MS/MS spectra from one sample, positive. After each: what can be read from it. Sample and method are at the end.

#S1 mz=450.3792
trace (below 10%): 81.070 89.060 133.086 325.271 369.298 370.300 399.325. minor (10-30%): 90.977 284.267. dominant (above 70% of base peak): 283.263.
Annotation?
Composition C24H52NO6+; not identified further. Some main peaks are unassigned, so the spectrum may be mixed. Retention time: 7.0 min.

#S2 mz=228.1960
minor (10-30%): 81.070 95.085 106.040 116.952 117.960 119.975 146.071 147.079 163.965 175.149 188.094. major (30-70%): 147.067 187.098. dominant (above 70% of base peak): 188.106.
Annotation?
Best ion formula, uncertain: C13H26NO2+. Some main peaks are unassigned, so the spectrum may be mixed. Retention time: 7.6 min.

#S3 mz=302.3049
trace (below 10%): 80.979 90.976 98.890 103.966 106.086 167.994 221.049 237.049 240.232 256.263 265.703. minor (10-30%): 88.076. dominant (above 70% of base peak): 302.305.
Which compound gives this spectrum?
Composition C18H40NO2+; not identified further. Retention time: 8.2 min.

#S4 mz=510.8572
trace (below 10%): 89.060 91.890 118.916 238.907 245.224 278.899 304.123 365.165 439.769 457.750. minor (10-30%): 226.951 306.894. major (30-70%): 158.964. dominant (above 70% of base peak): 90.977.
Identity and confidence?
Likely inorganic or metal-containing ion. Retention time: 8.3 min.

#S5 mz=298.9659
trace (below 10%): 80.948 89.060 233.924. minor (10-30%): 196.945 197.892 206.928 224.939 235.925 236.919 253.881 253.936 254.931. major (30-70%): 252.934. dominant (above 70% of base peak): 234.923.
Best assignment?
Likely inorganic or metal-containing ion. Retention time: 8.4 min.

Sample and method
Organism: Homo sapiens
MS platform: Q Exactive
Preparation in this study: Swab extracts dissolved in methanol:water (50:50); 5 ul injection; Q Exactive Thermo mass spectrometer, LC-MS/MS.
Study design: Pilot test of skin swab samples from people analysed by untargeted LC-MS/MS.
Sample metadata: material: skin swab; extract: methanol:water (50:50); method: Q Exactive, LC-MS/MS
Project: CMI Loreal pilot swab samples test
